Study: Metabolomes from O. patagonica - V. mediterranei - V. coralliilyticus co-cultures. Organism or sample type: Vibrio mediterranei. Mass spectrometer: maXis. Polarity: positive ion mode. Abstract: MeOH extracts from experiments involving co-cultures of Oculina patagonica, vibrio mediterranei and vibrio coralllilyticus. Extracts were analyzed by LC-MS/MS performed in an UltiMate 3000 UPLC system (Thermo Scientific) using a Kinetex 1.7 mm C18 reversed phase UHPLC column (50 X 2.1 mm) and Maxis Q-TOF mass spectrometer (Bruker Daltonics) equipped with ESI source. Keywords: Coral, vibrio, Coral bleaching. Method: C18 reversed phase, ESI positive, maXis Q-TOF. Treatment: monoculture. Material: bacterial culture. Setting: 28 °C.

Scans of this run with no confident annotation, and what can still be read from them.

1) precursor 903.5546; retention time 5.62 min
>30%: 452.2869	311.2649. 10-30%: 453.2940	434.2743	312.2608. <10%: 454.3016	436.3041	435.2693	434.2281	392.2466	392.2213	391.2448	391.2168	313.2588	280.2757	280.2448	237.2230 [C16H29O+]	216.0624 [C5H15NO6P+]	216.0298	198.0455	155.0108 [C3H8O5P+]	142.0287.
Interpretation: A weak lead: LPE 16:1, C21H42NO7P, [2M+H]+. This ion alone may not settle the call.

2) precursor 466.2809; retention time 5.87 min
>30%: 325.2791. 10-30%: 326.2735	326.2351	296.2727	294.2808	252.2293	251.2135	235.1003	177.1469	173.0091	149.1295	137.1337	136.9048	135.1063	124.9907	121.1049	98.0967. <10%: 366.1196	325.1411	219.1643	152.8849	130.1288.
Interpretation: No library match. No confident formula. Low-mass fragments fit 137.1337 C10H17+, 98.0967 C6H12N+.

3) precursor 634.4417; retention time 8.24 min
>30%: 494.4149	493.4185. 10-30%: 615.1156	589.3183	495.4416 [C31H59O4+]	494.3680	493.3574	413.2513	373.2277	300.7793	294.0243	237.2316	228.7747	226.2184 [C14H28NO+]	219.2181	173.1467	123.1066. <10%: 395.7159	351.2073	314.1625	216.0334	132.1115.
Interpretation: Probably PE 28:1, C33H64NO8P, as [M+H]+.
